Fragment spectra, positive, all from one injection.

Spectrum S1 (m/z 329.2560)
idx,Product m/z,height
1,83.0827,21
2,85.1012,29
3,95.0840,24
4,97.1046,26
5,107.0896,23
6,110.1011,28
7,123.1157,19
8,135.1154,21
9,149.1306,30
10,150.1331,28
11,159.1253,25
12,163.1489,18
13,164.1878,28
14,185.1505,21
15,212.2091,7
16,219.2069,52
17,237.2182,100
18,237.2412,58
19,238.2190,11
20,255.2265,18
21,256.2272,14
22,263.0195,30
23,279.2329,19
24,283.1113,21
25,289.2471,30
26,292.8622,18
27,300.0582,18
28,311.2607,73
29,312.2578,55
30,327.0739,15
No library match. Formula: undetermined. Fragments with one fitting formula: 163.1489 C12H19+, 85.1012 C6H13+. RT = 6.7 min

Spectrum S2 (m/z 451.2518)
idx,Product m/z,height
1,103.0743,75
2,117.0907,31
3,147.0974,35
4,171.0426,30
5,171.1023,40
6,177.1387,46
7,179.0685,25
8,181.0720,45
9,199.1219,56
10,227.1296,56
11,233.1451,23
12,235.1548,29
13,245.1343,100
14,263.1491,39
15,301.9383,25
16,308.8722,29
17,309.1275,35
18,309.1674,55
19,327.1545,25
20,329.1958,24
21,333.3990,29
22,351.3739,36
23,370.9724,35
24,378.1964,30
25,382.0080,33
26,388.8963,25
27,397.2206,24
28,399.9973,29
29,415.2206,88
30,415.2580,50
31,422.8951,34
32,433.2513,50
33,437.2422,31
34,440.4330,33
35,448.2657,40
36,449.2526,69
Ion formula probably C21H39O10+. Another ion of the same compound would help confirm this. Some main peaks are unassigned, so the spectrum may be mixed. RT = 4.3 min

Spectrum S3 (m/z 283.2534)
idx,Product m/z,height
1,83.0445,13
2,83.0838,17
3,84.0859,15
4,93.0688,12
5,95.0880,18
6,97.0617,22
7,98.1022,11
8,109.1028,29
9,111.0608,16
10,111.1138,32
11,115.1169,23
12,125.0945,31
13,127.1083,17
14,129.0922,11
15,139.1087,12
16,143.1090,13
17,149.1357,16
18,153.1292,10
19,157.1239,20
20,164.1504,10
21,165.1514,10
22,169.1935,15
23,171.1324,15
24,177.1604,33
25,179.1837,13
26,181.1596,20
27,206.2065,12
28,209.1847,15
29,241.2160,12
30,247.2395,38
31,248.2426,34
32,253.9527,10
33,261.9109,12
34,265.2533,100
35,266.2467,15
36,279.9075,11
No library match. Formula: undetermined. Fragments with one fitting formula: 83.0838 C6H11+. RT = 7.7 min

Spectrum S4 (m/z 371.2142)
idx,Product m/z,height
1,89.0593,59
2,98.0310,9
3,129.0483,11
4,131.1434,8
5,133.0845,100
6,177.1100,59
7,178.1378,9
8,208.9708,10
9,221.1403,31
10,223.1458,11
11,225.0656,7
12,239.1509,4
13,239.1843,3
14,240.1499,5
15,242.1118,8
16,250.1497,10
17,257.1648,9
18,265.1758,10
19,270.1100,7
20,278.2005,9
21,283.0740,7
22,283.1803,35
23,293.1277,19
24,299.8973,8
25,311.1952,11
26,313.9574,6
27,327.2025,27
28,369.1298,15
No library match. Formula: undetermined. Losses from the precursor: C2H4O2 to 311.1952. Fragments with one fitting formula: 131.1434 C8H19O+, 89.0593 C4H9O2+. Often a marker: 89.0593 (polyethylene glycol unit); isomers are possible. RT = 2.5 min

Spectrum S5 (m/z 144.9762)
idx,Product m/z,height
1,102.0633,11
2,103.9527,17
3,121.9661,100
Likely inorganic or metal-containing ion. This scan alone may not settle the call. RT = 8.8 min

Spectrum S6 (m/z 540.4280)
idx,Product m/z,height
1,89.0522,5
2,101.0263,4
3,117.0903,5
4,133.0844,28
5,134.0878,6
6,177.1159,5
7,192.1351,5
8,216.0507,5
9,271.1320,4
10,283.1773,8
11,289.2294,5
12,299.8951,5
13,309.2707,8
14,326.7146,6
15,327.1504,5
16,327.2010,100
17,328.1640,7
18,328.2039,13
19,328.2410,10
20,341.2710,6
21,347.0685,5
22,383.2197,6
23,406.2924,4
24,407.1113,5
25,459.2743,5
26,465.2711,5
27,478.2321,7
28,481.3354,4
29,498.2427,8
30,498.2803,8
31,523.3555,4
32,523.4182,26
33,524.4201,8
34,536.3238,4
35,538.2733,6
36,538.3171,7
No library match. Ranked ion formulas (unconfirmed): C31H58NO6+ (42% of fragment height). RT = 7.2 min

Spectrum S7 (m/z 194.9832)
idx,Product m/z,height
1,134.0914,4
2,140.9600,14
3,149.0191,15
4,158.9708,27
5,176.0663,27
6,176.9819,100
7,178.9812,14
Likely inorganic or metal-containing ion. This scan alone may not settle the call. RT = 2.0 min

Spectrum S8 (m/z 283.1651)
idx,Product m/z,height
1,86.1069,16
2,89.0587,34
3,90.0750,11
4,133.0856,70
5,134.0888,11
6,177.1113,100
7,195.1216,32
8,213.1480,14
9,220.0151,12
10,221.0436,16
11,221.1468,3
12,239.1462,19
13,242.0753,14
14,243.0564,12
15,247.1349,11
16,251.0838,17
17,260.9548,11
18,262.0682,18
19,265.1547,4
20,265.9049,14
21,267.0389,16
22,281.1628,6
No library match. Ranked ion formulas (unconfirmed): C14H23N2O4+ (31% of fragment height); C12H28O5P+ (38% of fragment height). Fragments with one fitting formula: 89.0587 C4H9O2+. Often a marker: 89.0587 (polyethylene glycol unit); isomers are possible. RT = 2.1 min

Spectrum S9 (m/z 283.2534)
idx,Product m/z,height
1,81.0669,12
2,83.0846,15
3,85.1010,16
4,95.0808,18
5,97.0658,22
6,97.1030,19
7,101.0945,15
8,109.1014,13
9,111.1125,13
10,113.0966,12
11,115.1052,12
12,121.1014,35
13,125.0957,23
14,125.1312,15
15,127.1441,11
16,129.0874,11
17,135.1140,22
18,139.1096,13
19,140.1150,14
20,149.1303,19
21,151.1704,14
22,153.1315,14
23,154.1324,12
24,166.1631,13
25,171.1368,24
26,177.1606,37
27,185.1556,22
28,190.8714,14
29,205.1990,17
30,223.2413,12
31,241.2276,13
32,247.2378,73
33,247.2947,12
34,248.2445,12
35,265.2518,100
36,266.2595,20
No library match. Formula: undetermined. Fragments with one fitting formula: 83.0846 C6H11+. RT = 7.7 min

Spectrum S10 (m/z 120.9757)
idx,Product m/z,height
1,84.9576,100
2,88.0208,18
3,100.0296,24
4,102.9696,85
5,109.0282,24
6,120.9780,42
Likely inorganic or metal-containing ion. This scan alone may not settle the call. RT = 4.0 min

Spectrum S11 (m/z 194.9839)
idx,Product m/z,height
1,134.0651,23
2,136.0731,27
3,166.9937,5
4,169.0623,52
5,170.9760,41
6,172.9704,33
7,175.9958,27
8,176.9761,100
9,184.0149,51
Likely inorganic or metal-containing ion. This scan alone may not settle the call. RT = 2.0 min

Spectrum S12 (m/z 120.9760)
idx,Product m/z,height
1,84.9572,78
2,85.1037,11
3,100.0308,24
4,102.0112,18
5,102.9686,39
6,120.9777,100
Likely inorganic or metal-containing ion. This scan alone may not settle the call. RT = 2.2 min

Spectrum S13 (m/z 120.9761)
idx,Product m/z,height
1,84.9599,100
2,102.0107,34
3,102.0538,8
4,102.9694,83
Likely inorganic or metal-containing ion. RT = 4.2 min

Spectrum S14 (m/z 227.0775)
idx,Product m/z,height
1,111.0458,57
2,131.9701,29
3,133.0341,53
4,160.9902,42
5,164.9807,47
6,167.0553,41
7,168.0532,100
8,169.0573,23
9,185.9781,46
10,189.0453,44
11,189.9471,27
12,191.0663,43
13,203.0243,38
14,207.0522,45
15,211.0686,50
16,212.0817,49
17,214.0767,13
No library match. Formula: undetermined. Losses from the precursor: C2H4O2 to 167.0553. Fragments with one fitting formula: 111.0458 C6H7O2+. RT = 2.0 min

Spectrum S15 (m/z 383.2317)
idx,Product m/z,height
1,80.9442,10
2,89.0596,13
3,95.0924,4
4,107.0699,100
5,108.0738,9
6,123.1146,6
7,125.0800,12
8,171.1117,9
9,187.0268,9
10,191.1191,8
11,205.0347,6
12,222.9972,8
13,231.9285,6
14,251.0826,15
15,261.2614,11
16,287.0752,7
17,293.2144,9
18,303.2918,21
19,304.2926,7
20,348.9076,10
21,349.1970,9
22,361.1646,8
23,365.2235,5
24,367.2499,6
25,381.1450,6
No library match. Formula: undetermined. Fragments with one fitting formula: 107.0699 C4H11O3+, 89.0596 C4H9O2+. RT = 6.8 min

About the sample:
Organism or sample type: Homo sapiens
Mass spectrometer: maXis
Clinical group: healthy
Material: facial skin swab
Extract: ethanol-water 1:1
Method: C18 reverse phase, ESI positive, maXis
Study: Shiseido skin samples
Repository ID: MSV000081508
